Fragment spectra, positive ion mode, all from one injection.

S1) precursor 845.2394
667.1445 -- 17 (C29H31O18+) / 655.0895 -- 13 (C30H23O17+) / 501.1198 -- 12 / 467.7594 -- 6 / 460.9330 -- 5 / 424.1346 -- 35 / 424.0883 -- 4 / 423.1312 -- 21 / 369.0742 -- 16 / 337.1250 -- 17 /
303.0646 -- 12 (C19H11O4+) / 293.0947 -- 30 (C22H13O+) / 292.0904 -- 23 / 291.0858 -- 100 (C15H15O6+) / 291.0340 -- 24 (C10H11O10+) / 273.0698 -- 10 / 207.0478 -- 13 (C7H11O7+) / 207.0169 -- 16 / 165.0632 -- 17 / 139.0414 -- 16
ID: Ion C40H45O20+, likely [2M+H]+ of C20H22O10; structure open. Another ion of the same compound would help confirm this. Confidence 0.73. RT = 122 s

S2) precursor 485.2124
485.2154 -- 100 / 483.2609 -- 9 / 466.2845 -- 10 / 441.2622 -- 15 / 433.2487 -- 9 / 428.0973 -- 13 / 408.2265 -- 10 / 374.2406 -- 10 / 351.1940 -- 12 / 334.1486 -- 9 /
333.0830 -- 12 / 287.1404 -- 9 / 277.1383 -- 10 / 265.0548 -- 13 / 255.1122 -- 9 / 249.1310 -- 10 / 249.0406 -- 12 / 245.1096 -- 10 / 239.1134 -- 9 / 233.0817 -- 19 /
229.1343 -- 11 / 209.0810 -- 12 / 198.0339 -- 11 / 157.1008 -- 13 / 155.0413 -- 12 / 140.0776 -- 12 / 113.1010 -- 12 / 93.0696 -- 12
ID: Ion formula C25H34NaO8+; adduct and structure open. Another ion of the same compound would help confirm this. RT = 223 s

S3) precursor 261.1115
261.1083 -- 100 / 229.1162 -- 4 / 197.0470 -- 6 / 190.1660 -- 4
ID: Best ion formula, uncertain: C13H18NaO4+. Another ion of the same compound would help confirm this. RT = 228 s

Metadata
Species: Homo sapiens
Acquired on: maXis
Study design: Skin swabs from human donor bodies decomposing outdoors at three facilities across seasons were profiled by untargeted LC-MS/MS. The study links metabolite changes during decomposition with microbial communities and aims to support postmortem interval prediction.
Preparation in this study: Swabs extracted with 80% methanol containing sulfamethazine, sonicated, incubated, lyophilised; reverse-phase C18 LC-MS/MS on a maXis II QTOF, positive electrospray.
Clinical group: deceased
Treatment: decomposition of donor body outdoors
Extract: 80% methanol
Method: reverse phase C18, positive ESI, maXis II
Material: skin swab
Project: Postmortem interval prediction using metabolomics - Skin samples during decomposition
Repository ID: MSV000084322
